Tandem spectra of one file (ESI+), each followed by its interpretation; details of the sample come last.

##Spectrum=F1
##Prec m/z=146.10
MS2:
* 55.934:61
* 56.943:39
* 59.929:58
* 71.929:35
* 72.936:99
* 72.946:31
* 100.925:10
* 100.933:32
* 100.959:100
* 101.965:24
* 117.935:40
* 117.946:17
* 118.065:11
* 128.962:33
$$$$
Reads as inorganic or metal-containing ion. Eluted at 8.5 min.

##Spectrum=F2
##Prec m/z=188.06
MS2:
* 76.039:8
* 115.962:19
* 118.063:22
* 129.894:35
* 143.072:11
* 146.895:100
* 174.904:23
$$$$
Reads as inorganic or metal-containing ion. Eluted at 8.5 min.

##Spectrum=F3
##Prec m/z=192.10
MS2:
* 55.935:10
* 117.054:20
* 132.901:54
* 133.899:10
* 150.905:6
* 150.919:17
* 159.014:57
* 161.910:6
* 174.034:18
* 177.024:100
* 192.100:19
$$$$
Reads as inorganic or metal-containing ion. This scan alone may not settle the call. Eluted at 8.5 min.

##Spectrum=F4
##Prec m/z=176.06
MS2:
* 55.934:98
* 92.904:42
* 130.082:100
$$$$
Reads as inorganic or metal-containing ion. This scan alone may not settle the call. Eluted at 8.5 min.

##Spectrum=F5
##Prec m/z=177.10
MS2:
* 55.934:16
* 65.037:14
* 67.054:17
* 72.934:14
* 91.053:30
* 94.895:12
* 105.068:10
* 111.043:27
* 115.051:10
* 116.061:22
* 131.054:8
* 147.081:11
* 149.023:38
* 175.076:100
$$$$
Reads as inorganic or metal-containing ion. This scan alone may not settle the call. Eluted at 8.5 min.

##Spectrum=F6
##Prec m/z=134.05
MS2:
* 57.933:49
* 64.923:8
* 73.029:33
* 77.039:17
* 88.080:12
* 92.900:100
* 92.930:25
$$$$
Reads as inorganic or metal-containing ion. This scan alone may not settle the call. Eluted at 8.5 min.

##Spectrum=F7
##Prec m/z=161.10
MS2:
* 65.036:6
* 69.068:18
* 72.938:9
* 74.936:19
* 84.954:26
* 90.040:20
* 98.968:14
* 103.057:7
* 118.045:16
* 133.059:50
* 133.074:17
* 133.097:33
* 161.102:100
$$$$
Reads as inorganic or metal-containing ion. This scan alone may not settle the call. Eluted at 8.5 min.

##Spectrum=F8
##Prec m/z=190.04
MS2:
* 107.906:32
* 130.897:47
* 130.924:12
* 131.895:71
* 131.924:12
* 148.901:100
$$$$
Reads as inorganic or metal-containing ion. Eluted at 8.5 min.

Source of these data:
Organism or sample type: Mus musculus
Acquired on: ABI Sciex 5600 TripleTOF
Study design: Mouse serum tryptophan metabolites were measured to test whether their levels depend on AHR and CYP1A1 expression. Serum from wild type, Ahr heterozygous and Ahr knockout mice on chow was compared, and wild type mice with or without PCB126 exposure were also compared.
Genotype: wild type
Material: serum
Treatment: none (chow diet)
This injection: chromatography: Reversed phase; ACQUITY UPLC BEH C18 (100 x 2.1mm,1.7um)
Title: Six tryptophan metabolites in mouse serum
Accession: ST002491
